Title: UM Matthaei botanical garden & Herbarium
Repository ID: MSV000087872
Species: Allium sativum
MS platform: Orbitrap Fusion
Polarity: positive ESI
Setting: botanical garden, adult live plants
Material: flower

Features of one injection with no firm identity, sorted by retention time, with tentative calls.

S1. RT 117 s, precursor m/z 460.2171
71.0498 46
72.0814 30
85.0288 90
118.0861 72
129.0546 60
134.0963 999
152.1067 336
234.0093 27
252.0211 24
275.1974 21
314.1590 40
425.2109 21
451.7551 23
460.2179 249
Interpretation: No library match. Formula candidates: C21H34NO10+, score 0.82. If C21H34NO10+: fragments: 152.1067 C9H14NO+, 129.0546 C6H9O3+, 85.0288 C4H5O2+, 71.0498 C4H7O+.

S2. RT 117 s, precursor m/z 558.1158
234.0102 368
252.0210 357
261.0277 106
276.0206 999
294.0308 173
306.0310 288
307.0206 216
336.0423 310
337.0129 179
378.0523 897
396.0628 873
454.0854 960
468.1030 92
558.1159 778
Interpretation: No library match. No formula scored well. Mass differences fit C6H10O5 to 396.0628, C6H12O6 to 378.0523, C12H20O10 to 234.0102.

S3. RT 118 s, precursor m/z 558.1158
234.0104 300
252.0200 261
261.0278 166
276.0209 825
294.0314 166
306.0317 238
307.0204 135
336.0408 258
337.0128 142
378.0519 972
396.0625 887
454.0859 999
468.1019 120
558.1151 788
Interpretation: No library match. No formula scored well. Mass differences fit C6H10O5 to 396.0625, C6H12O6 to 378.0519, C12H20O10 to 234.0104.

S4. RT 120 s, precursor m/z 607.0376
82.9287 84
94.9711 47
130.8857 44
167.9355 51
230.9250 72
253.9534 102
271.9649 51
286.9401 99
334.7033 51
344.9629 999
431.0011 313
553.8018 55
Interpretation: Reads as inorganic or metal-containing ion. Estimated probability 0.80.

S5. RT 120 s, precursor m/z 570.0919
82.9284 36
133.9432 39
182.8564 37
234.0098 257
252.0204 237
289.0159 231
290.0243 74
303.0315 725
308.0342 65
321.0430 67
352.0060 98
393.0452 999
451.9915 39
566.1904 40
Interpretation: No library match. Formula candidates: C23H24NO14S+, score 0.09.

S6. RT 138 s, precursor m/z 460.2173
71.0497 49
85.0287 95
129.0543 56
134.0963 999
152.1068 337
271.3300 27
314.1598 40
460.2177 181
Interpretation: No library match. Formula candidates: C21H34NO10+, score 0.84. If right, neutral C21H30O10, [M+NH4]+. If C21H34NO10+: peaks explained: 314.1598 C15H24NO6+, 152.1068 C9H14NO+, 129.0543 C6H9O3+, 85.0287 C4H5O2+, 71.0497 C4H7O+.

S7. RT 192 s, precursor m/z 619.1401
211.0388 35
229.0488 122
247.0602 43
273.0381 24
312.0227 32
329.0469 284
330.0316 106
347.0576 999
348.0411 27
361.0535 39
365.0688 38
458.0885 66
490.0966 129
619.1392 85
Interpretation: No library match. Formula candidates: C27H27N2O15+, score 0.10. Mass differences fit C5H7NO3 to 490.0966.

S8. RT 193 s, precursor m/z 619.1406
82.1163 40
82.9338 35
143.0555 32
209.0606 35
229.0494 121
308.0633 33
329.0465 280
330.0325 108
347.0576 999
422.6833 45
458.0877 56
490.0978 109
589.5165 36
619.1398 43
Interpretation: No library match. Formula candidates: C27H27N2O15+, score 0.18. Mass differences fit C5H7NO3 to 490.0978.

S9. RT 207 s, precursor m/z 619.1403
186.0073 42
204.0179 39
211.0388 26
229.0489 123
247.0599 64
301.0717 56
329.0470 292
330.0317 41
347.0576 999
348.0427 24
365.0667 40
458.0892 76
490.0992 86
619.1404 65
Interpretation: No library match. Formula candidates: C31H27N2O10S+, score 0.26.

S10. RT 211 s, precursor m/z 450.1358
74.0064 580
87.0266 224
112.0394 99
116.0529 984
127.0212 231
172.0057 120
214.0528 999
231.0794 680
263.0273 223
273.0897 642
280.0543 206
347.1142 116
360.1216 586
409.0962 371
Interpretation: C17H28N3O7S2+; most likely C17H27N3O7S2 as [M+H]+. No structure assigned. Estimated probability 0.89.
Assigned peaks: m/z 74.0064 C2H4NS+ | m/z 87.0266 C4H7S+ | m/z 112.0394 C5H6NO2+ | m/z 116.0529 C5H10NS+ | m/z 127.0212 C6H7OS+ | m/z 172.0057 C6H6NO3S+ | m/z 214.0528 C9H12NO3S+ | m/z 263.0273 C9H13NO4S2+• | m/z 273.0897 C11H17N2O4S+ (C6H11NO3S lost) | m/z 360.1216 C14H22N3O6S+ (C3H6OS lost) | m/z 409.0962 C14H23N3O7S2+•
Possible structures for C17H27N3O7S2 [M+H]+ (probability): C=CCSCC(NC(=O)CCC(N)C(=O)O)C(=O)NC(C[S+]([O-])CC=C)C(=O)O (in silico): 0.13 | something else: 0.87

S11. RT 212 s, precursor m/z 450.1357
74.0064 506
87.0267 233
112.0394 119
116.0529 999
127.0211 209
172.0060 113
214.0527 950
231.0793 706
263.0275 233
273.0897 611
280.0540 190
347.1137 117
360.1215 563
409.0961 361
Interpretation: C17H28N3O7S2+; most likely C17H27N3O7S2 as [M+H]+. No structure assigned. Estimated probability 0.89.
Assigned peaks: m/z 74.0064 C2H4NS+ | m/z 87.0267 C4H7S+ | m/z 112.0394 C5H6NO2+ | m/z 116.0529 C5H10NS+ | m/z 127.0211 C6H7OS+ | m/z 172.0060 C6H6NO3S+ | m/z 214.0527 C9H12NO3S+ | m/z 263.0275 C9H13NO4S2+• | m/z 273.0897 C11H17N2O4S+ (C6H11NO3S lost) | m/z 347.1137 C13H21N3O6S+• | m/z 360.1215 C14H22N3O6S+ (C3H6OS lost) | m/z 409.0961 C14H23N3O7S2+•
Possible structures for C17H27N3O7S2 [M+H]+ (probability): C=CCSCC(NC(=O)CCC(N)C(=O)O)C(=O)NC(C[S+]([O-])CC=C)C(=O)O (in silico): 0.13 | something else: 0.87

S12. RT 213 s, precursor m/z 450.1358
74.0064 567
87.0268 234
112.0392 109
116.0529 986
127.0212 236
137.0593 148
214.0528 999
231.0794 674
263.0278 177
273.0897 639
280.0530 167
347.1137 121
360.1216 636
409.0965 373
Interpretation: C17H28N3O7S2+; most likely C17H27N3O7S2 as [M+H]+. No structure assigned. Likely class: Carboxylic acids and derivatives. Estimated probability 0.88.
Assigned peaks: m/z 74.0064 C2H4NS+ | m/z 87.0268 C4H7S+ | m/z 112.0392 C5H6NO2+ | m/z 116.0529 C5H10NS+ | m/z 127.0212 C6H7OS+ | m/z 137.0593 C8H9O2+ | m/z 214.0528 C9H12NO3S+ | m/z 263.0278 C9H13NO4S2+• | m/z 273.0897 C11H17N2O4S+ (C6H11NO3S lost) | m/z 347.1137 C13H21N3O6S+• | m/z 360.1216 C14H22N3O6S+ (C3H6OS lost) | m/z 409.0965 C14H23N3O7S2+•
Possible structures for C17H27N3O7S2 [M+H]+ (probability): C=CCSCC(NC(=O)CCC(N)C(=O)O)C(=O)NC(C[S+]([O-])CC=C)C(=O)O (in silico): 0.13 | something else: 0.87

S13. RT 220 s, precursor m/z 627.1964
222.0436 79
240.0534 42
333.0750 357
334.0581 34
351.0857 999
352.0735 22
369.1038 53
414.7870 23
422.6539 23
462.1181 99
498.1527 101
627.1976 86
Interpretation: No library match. Formula candidates: C34H31N2O10+, score 0.09. Mass differences fit C5H7NO3 to 498.1527.

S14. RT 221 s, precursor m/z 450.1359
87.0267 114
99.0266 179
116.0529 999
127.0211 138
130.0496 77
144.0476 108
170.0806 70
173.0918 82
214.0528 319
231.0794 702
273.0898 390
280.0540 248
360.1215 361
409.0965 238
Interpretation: Tentatively CC=CSCC(NC(=O)CCC(N)C(=O)O)C(=O)NC(CS(=O)C=CC)C(=O)O or a related isomer (C17H27N3O7S2, [M+H]+). Likely class: Carboxylic acids and derivatives. Estimated probability 0.51.
Assigned peaks: m/z 87.0267 C4H7S+ | m/z 99.0266 C5H7S+ | m/z 116.0529 C5H10NS+ | m/z 127.0211 C6H7OS+ | m/z 130.0496 C5H8NO3+ | m/z 144.0476 C6H10NOS+ | m/z 170.0806 C8H12NO3+ | m/z 173.0918 C7H13N2O3+ | m/z 214.0528 C9H12NO3S+ | m/z 273.0898 C11H17N2O4S+ (C6H11NO3S lost) | m/z 360.1215 C14H22N3O6S+ (C3H6OS lost) | m/z 409.0965 C14H23N3O7S2+•

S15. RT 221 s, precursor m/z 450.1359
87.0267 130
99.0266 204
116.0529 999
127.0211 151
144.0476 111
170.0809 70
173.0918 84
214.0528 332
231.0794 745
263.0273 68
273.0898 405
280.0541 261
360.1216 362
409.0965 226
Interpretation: Tentatively CC=CSCC(NC(=O)CCC(N)C(=O)O)C(=O)NC(CS(=O)C=CC)C(=O)O or a related isomer (C17H27N3O7S2, [M+H]+). Likely class: Carboxylic acids and derivatives. Estimated probability 0.51.
Assigned peaks: m/z 87.0267 C4H7S+ | m/z 99.0266 C5H7S+ | m/z 116.0529 C5H10NS+ | m/z 127.0211 C6H7OS+ | m/z 144.0476 C6H10NOS+ | m/z 170.0809 C8H12NO3+ | m/z 173.0918 C7H13N2O3+ | m/z 214.0528 C9H12NO3S+ | m/z 273.0898 C11H17N2O4S+ (C6H11NO3S lost) | m/z 360.1216 C14H22N3O6S+ (C3H6OS lost) | m/z 409.0965 C14H23N3O7S2+•

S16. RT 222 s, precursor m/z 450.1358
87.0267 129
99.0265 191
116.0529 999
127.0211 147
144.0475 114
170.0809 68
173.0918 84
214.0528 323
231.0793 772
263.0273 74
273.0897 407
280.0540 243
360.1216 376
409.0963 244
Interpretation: Tentatively CC=CSCC(NC(=O)CCC(N)C(=O)O)C(=O)NC(CS(=O)C=CC)C(=O)O or a related isomer (C17H27N3O7S2, [M+H]+). Likely class: Carboxylic acids and derivatives. Estimated probability 0.51.
Assigned peaks: m/z 87.0267 C4H7S+ | m/z 99.0265 C5H7S+ | m/z 116.0529 C5H10NS+ | m/z 127.0211 C6H7OS+ | m/z 144.0475 C6H10NOS+ | m/z 170.0809 C8H12NO3+ | m/z 173.0918 C7H13N2O3+ | m/z 214.0528 C9H12NO3S+ | m/z 273.0897 C11H17N2O4S+ (C6H11NO3S lost) | m/z 360.1216 C14H22N3O6S+ (C3H6OS lost) | m/z 409.0963 C14H23N3O7S2+•

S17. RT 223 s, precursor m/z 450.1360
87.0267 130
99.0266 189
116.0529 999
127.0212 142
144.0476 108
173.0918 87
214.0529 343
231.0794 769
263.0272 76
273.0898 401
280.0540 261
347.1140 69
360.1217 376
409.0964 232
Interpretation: Tentatively CC=CSCC(NC(=O)CCC(N)C(=O)O)C(=O)NC(CS(=O)C=CC)C(=O)O or a related isomer (C17H27N3O7S2, [M+H]+). Likely class: Carboxylic acids and derivatives. Estimated probability 0.51.
Assigned peaks: m/z 87.0267 C4H7S+ | m/z 99.0266 C5H7S+ | m/z 116.0529 C5H10NS+ | m/z 127.0212 C6H7OS+ | m/z 144.0476 C6H10NOS+ | m/z 173.0918 C7H13N2O3+ | m/z 214.0529 C9H12NO3S+ | m/z 273.0898 C11H17N2O4S+ (C6H11NO3S lost) | m/z 360.1217 C14H22N3O6S+ (C3H6OS lost) | m/z 409.0964 C14H23N3O7S2+•

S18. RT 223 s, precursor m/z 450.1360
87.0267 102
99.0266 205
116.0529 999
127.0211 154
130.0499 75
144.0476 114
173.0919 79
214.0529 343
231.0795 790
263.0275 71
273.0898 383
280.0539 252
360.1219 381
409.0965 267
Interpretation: Tentatively CC=CSCC(NC(=O)CCC(N)C(=O)O)C(=O)NC(CS(=O)C=CC)C(=O)O or a related isomer (C17H27N3O7S2, [M+H]+). Likely class: Carboxylic acids and derivatives. Estimated probability 0.51.
Assigned peaks: m/z 87.0267 C4H7S+ | m/z 99.0266 C5H7S+ | m/z 116.0529 C5H10NS+ | m/z 127.0211 C6H7OS+ | m/z 130.0499 C5H8NO3+ | m/z 144.0476 C6H10NOS+ | m/z 173.0919 C7H13N2O3+ | m/z 214.0529 C9H12NO3S+ | m/z 273.0898 C11H17N2O4S+ (C6H11NO3S lost) | m/z 360.1219 C14H22N3O6S+ (C3H6OS lost) | m/z 409.0965 C14H23N3O7S2+•

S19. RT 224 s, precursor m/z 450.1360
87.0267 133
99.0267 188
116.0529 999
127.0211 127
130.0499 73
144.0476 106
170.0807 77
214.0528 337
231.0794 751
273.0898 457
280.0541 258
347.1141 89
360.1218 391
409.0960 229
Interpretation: Tentatively CC=CSCC(NC(=O)CCC(N)C(=O)O)C(=O)NC(CS(=O)C=CC)C(=O)O or a related isomer (C17H27N3O7S2, [M+H]+). Likely class: Carboxylic acids and derivatives. Estimated probability 0.51.
Assigned peaks: m/z 87.0267 C4H7S+ | m/z 99.0267 C5H7S+ | m/z 116.0529 C5H10NS+ | m/z 127.0211 C6H7OS+ | m/z 130.0499 C5H8NO3+ | m/z 144.0476 C6H10NOS+ | m/z 170.0807 C8H12NO3+ | m/z 214.0528 C9H12NO3S+ | m/z 273.0898 C11H17N2O4S+ (C6H11NO3S lost) | m/z 360.1218 C14H22N3O6S+ (C3H6OS lost) | m/z 409.0960 C14H23N3O7S2+•

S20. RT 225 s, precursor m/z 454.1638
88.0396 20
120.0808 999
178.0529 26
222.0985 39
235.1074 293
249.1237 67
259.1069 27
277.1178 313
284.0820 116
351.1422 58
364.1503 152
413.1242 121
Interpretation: C20H28N3O7S+; most likely C20H27N3O7S as [M+H]+. No structure assigned. Likely class: Carboxylic acids and derivatives. Estimated probability 0.81.
Assigned peaks: m/z 120.0808 C8H10N+ | m/z 235.1074 C12H15N2O3+ | m/z 249.1237 C13H17N2O3+ | m/z 277.1178 C14H17N2O4+ (C6H11NO3S lost) | m/z 284.0820 C12H16N2O4S+• | m/z 364.1503 C17H22N3O6+ (C3H6OS lost) | m/z 413.1242 C17H23N3O7S+•
Possible structures for C20H27N3O7S [M+H]+ (probability): C=CC[S+]([O-])CC(NC(=O)C(Cc1ccccc1)NC(=O)CCC(N)C(=O)O)C(=O)O (in silico): 0.16 | something else: 0.84

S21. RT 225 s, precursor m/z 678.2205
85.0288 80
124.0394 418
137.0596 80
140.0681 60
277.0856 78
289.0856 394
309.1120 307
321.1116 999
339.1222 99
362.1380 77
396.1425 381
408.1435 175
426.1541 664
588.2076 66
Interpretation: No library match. Formula candidates: C35H36NO13+, score 0.13. By mass alone: 124.0394 C6H6NO2+, 85.0288 C4H5O2+.

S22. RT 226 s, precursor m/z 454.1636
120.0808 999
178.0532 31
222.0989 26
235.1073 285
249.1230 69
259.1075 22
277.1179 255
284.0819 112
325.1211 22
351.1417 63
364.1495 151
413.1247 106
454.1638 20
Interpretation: C20H28N3O7S+; most likely C20H27N3O7S as [M+H]+. No structure assigned. Estimated probability 0.81.
Assigned peaks: m/z 120.0808 C8H10N+ | m/z 235.1073 C12H15N2O3+ | m/z 249.1230 C13H17N2O3+ | m/z 277.1179 C14H17N2O4+ (C6H11NO3S lost) | m/z 284.0819 C12H16N2O4S+• | m/z 364.1495 C17H22N3O6+ (C3H6OS lost) | m/z 413.1247 C17H23N3O7S+• | m/z 454.1638 precursor
Possible structures for C20H27N3O7S [M+H]+ (probability): C=CC[S+]([O-])CC(NC(=O)C(Cc1ccccc1)NC(=O)CCC(N)C(=O)O)C(=O)O (in silico): 0.16 | something else: 0.84

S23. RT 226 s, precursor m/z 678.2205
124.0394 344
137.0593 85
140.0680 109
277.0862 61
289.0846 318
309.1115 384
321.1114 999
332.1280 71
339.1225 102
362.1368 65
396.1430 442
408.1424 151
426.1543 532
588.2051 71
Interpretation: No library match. Formula candidates: C26H41NNaO18+, score 0.16; C32H40NO13S+, score 0.11; C35H36NO13+, score 0.10. By mass alone: 124.0394 C6H6NO2+.

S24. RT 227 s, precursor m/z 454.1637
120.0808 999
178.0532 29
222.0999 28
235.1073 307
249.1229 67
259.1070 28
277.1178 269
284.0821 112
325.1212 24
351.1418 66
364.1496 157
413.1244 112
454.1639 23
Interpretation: C20H28N3O7S+; most likely C20H27N3O7S as [M+H]+. No structure assigned. Likely class: Carboxylic acids and derivatives. Estimated probability 0.81.
Assigned peaks: m/z 120.0808 C8H10N+ | m/z 235.1073 C12H15N2O3+ | m/z 249.1229 C13H17N2O3+ | m/z 277.1178 C14H17N2O4+ (C6H11NO3S lost) | m/z 284.0821 C12H16N2O4S+• | m/z 364.1496 C17H22N3O6+ (C3H6OS lost) | m/z 413.1244 C17H23N3O7S+• | m/z 454.1639 precursor
Possible structures for C20H27N3O7S [M+H]+ (probability): C=CC[S+]([O-])CC(NC(=O)C(Cc1ccccc1)NC(=O)CCC(N)C(=O)O)C(=O)O (in silico): 0.16 | something else: 0.84

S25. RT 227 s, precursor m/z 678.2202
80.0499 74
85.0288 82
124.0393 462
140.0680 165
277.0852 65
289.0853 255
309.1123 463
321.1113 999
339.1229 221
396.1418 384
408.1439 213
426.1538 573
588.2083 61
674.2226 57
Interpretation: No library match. Formula candidates: C35H36NO13+, score 0.16. By mass alone: 124.0393 C6H6NO2+, 85.0288 C4H5O2+, 80.0499 C5H6N+.

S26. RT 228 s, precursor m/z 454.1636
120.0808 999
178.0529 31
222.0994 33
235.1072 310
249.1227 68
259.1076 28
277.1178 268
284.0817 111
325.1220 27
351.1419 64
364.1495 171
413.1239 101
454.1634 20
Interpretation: C20H28N3O7S+; most likely C20H27N3O7S as [M+H]+. No structure assigned. Estimated probability 0.81.
Assigned peaks: m/z 120.0808 C8H10N+ | m/z 235.1072 C12H15N2O3+ | m/z 249.1227 C13H17N2O3+ | m/z 277.1178 C14H17N2O4+ (C6H11NO3S lost) | m/z 284.0817 C12H16N2O4S+• | m/z 364.1495 C17H22N3O6+ (C3H6OS lost) | m/z 413.1239 C17H23N3O7S+• | m/z 454.1634 precursor
Possible structures for C20H27N3O7S [M+H]+ (probability): C=CC[S+]([O-])CC(NC(=O)C(Cc1ccccc1)NC(=O)CCC(N)C(=O)O)C(=O)O (in silico): 0.16 | something else: 0.84

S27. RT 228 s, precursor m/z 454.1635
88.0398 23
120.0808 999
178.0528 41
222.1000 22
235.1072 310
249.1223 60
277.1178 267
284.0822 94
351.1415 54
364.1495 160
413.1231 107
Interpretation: C20H28N3O7S+; most likely C20H27N3O7S as [M+H]+. No structure assigned. Likely class: Carboxylic acids and derivatives. Estimated probability 0.80.
Assigned peaks: m/z 120.0808 C8H10N+ | m/z 178.0528 C6H12NO3S+ | m/z 235.1072 C12H15N2O3+ | m/z 249.1223 C13H17N2O3+ | m/z 277.1178 C14H17N2O4+ (C6H11NO3S lost) | m/z 364.1495 C17H22N3O6+ (C3H6OS lost) | m/z 413.1231 C17H23N3O7S+•
Possible structures for C20H27N3O7S [M+H]+ (probability): C=CC[S+]([O-])CC(NC(=O)C(Cc1ccccc1)NC(=O)CCC(N)C(=O)O)C(=O)O (in silico): 0.16 | something else: 0.84

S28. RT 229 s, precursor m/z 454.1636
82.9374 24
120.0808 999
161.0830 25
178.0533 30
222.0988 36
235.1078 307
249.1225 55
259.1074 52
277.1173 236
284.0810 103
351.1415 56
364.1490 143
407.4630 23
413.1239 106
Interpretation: C20H28N3O7S+; most likely C20H27N3O7S as [M+H]+. No structure assigned. Likely class: Carboxylic acids and derivatives. Estimated probability 0.80.
Assigned peaks: m/z 120.0808 C8H10N+ | m/z 235.1078 C12H15N2O3+ | m/z 249.1225 C13H17N2O3+ | m/z 259.1074 C14H15N2O3+ (C6H13NO4S lost) | m/z 277.1173 C14H17N2O4+ (C6H11NO3S lost) | m/z 284.0810 C9H18NO7S+ (C11H10N2 lost) | m/z 364.1490 C17H22N3O6+ (C3H6OS lost) | m/z 413.1239 C17H23N3O7S+•
Possible structures for C20H27N3O7S [M+H]+ (probability): C=CC[S+]([O-])CC(NC(=O)C(Cc1ccccc1)NC(=O)CCC(N)C(=O)O)C(=O)O (in silico): 0.16 | something else: 0.84

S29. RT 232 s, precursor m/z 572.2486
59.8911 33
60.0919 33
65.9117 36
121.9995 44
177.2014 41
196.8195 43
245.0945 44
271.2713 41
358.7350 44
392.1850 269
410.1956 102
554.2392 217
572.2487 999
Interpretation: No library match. Formula candidates: C30H38NO10+, score 0.87. If right, neutral C30H37NO10, [M+H]+. If C30H38NO10+: main product ions: 554.2392 C30H36NO9+, 410.1956 C24H28NO5+, 392.1850 C24H26NO4+. Mass differences fit H2O to 554.2392, C6H10O5 to 410.1956, C6H12O6 to 392.1850.
